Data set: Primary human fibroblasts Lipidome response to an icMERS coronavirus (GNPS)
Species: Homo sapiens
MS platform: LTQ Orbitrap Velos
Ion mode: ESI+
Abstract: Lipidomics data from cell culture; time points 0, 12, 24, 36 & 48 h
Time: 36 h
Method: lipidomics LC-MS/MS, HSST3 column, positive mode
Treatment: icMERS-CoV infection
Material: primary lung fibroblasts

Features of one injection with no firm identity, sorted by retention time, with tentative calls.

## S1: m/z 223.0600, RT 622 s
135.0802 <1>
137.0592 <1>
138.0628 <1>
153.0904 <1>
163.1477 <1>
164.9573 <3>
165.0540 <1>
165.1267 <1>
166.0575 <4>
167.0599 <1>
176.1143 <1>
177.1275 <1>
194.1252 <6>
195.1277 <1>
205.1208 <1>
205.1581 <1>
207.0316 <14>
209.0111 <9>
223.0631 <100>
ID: Reads as siloxane background ion.

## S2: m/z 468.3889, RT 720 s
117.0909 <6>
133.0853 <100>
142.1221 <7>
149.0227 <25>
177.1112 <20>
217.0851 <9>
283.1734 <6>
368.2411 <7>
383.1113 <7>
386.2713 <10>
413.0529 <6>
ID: Best ion formula, uncertain: C24H54NO7+.
Peak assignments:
  m/z 283.1734 C12H27O7+
  m/z 117.0909 C6H13O2+
Chance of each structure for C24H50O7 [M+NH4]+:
  Hexaethylene glycol monododecyl ether, CCCCCCCCCCCCOCCOCCOCCOCCOCCOCCO 0.39
  not listed 0.61

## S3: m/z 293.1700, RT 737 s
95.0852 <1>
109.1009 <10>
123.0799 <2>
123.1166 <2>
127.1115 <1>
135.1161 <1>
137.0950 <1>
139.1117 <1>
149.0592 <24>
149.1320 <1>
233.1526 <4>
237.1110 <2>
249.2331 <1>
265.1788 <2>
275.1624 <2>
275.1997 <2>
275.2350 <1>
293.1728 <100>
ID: Fragments with one fitting formula: 149.1320 C11H17+, 123.1166 C9H15+, 109.1009 C8H13+.
